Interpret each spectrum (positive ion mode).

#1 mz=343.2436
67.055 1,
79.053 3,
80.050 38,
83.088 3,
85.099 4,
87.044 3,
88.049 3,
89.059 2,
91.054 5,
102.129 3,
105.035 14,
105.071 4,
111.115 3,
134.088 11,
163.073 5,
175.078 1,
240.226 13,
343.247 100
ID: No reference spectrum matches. No confident formula. By mass alone: 105.071 C8H9+, 102.129 C6H16N+, 89.059 C4H9O2+, 87.044 C4H7O2+, 80.050 C5H6N+. Retention 11.9 min.

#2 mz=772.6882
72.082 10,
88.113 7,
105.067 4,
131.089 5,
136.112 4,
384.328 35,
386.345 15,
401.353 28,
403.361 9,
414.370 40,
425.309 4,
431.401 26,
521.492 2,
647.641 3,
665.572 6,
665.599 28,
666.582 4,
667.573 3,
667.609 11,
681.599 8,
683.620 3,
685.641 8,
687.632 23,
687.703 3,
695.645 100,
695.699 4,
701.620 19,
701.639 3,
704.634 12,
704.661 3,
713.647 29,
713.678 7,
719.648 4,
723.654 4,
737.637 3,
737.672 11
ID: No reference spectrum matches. No confident formula. By mass alone: 88.113 C5H14N+, 72.082 C4H10N+. Retention 11.9 min.

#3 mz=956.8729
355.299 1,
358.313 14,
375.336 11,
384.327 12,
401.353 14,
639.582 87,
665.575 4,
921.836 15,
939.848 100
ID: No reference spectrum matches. No confident formula. Mass differences fit NH3 to 939.848, H2O + NH3 to 921.836. Retention 12.1 min.

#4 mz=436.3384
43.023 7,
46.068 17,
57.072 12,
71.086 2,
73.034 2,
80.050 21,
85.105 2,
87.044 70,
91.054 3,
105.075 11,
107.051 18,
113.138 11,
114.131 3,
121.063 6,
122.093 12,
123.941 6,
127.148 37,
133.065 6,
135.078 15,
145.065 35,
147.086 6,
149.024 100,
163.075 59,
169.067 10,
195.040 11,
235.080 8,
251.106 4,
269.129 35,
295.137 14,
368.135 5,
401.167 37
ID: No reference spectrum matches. No confident formula. By mass alone: 127.148 C9H19+, 87.044 C4H7O2+, 80.050 C5H6N+. Retention 12.2 min.

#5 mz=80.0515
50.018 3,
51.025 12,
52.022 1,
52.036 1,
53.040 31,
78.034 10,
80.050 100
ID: Composition C5H6N+; not identified further. Retention 12.2 min.

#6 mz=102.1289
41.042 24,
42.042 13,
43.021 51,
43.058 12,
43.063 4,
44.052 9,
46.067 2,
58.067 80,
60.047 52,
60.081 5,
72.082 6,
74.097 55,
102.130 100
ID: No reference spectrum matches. No confident formula. Mass differences fit C2H4 to 74.097. By mass alone: 74.097 C4H12N+, 72.082 C4H10N+, 60.081 C3H10N+. Retention 12.2 min.

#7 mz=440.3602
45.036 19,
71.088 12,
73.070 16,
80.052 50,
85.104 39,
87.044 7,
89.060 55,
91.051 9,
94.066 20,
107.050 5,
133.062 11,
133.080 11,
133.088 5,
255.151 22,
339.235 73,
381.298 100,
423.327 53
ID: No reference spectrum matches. No confident formula. By mass alone: 94.066 C6H8N+, 89.060 C4H9O2+, 87.044 C4H7O2+. Often a marker: 89.060 (polyethylene glycol unit); isomers are possible. Retention 12.2 min.

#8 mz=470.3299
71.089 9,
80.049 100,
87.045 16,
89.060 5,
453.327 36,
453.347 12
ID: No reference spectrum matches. Formula candidates: C26H48NO4S+ (77% of fragment height). By mass alone: 89.060 C4H9O2+, 87.045 C4H7O2+. Retention 12.3 min.

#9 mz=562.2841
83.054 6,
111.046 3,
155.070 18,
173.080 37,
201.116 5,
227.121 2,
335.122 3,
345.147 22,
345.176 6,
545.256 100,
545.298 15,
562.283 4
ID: Ion formula probably C26H44NO12+. Retention 12.3 min.
Annotated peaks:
155.070 = C8H11O3+
173.080 = C8H13O4+
345.176 = C13H29O10+
545.256 = C26H41O12+ loss of NH3
562.283 = C26H44NO12+ precursor

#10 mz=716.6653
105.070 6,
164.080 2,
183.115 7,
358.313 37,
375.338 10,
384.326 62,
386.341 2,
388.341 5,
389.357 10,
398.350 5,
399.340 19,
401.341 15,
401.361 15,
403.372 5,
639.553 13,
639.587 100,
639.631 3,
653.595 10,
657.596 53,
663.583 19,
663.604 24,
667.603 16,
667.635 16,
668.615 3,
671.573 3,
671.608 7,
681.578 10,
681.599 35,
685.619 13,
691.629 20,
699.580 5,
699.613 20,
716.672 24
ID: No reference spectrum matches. Formula candidates: C45H86N3O3+ (65% of fragment height). Mass differences fit CH5N to 685.619, C3H9N to 657.596. By mass alone: 105.070 C8H9+. Retention 12.3 min.

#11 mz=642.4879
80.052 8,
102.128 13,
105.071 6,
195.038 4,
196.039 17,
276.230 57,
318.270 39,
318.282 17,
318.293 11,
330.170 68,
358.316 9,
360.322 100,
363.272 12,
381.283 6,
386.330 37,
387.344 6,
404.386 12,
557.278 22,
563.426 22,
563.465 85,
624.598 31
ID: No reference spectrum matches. No confident formula. By mass alone: 105.071 C8H9+, 102.128 C6H16N+. Retention 12.3 min.

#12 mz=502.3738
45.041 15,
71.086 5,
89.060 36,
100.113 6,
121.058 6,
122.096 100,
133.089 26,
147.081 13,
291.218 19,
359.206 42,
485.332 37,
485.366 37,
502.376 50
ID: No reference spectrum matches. No confident formula. By mass alone: 100.113 C6H14N+, 89.060 C4H9O2+. Often a marker: 89.060 (polyethylene glycol unit); isomers are possible. Retention 12.3 min.

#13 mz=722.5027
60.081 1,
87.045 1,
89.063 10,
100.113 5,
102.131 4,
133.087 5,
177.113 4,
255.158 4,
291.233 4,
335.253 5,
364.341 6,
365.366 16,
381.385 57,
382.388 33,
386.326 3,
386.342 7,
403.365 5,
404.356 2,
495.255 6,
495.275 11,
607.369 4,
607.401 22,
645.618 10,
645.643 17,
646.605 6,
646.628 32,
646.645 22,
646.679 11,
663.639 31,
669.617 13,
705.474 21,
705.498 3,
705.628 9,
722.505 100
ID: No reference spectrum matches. No confident formula. Mass differences fit NH3 to 705.474. By mass alone: 100.113 C6H14N+. Retention 12.3 min.

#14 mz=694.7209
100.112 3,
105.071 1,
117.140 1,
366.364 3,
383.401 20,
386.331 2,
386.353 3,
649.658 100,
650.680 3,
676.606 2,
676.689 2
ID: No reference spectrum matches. Formula candidates: C49H92N+ (51% of fragment height). Retention 12.4 min.

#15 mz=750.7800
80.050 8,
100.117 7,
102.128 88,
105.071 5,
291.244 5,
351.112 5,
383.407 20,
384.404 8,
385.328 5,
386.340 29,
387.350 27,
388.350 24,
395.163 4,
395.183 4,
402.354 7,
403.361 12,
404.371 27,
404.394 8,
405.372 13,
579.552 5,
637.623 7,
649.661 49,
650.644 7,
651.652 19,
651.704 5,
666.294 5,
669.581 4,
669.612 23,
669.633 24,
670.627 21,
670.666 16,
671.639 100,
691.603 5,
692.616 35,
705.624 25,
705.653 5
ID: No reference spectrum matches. No confident formula. By mass alone: 102.128 C6H16N+, 80.050 C5H6N+. Retention 12.4 min.

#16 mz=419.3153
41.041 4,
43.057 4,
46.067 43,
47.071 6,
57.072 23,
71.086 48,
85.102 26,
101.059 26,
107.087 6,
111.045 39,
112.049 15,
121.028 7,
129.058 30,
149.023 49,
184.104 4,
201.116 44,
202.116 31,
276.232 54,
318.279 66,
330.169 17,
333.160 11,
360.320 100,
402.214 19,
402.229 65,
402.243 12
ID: Ion formula probably C26H43O4+. Retention 12.5 min.

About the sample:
Source given for the study: unidentified soil organisms
Acquired on: TripleTOF 5600
Method: positive mode, TripleTOF 5600
Material: soil
Project: Nitrogen deposition soil samples
Accession: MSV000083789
